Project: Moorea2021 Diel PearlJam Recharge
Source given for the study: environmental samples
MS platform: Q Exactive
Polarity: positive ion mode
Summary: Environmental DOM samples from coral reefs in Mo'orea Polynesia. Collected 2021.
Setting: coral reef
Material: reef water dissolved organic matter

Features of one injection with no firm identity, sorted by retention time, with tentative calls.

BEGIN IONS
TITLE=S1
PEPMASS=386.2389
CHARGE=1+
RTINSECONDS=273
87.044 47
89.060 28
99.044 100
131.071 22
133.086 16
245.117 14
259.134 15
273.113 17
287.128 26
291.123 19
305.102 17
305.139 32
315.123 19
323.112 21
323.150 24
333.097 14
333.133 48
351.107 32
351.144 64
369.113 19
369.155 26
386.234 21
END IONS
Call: Likely formula C16H32O9 ([M+NH4]+, ion C16H36NO9+). Some main peaks are unassigned, so the spectrum may be mixed.

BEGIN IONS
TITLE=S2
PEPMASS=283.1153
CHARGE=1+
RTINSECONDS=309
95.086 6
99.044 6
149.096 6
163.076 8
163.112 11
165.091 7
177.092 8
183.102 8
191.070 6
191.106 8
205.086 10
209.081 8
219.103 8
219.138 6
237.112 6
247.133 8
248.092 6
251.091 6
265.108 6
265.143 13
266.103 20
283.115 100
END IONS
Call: The ion is C12H20NaO6+. This ion alone may not settle the call.
Annotated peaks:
  95.086 C7H11+ loss of C5H9NaO6
  99.044 C5H7O2+ loss of C7H13NaO4
  149.096 C10H13O+ loss of C2H7NaO5
  163.076 C10H11O2+ loss of C2H9NaO4
  163.112 C11H15O+ loss of CH5NaO5
  165.091 C10H13O2+ loss of C2H7NaO4
  177.092 C11H13O2+ loss of CH7NaO4
  183.102 C10H15O3+ loss of C2H5NaO3
  191.070 C11H11O3+ loss of CH9NaO3
  191.106 C12H15O2+ loss of H5NaO4
  205.086 C12H13O3+ loss of H7NaO3
  209.081 C11H13O4+ loss of CH7NaO2
  283.115 precursor

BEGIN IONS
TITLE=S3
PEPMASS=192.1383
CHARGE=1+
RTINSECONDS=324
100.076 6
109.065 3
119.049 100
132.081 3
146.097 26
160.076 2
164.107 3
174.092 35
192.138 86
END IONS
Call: [M+H]+ of C12H17NO; a weak lead is DEET, CCN(CC)C(=O)c1cccc(C)c1 or something close to it.
Structure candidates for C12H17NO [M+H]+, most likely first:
  DEET, CCN(CC)C(=O)c1cccc(C)c1, p=40%
  other, p=60%
Annotated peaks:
  100.076 C5H10NO+ loss of C7H8
  119.049 C8H7O+ loss of C4H11N
  146.097 C10H12N+ loss of C2H6O
  192.138 precursor
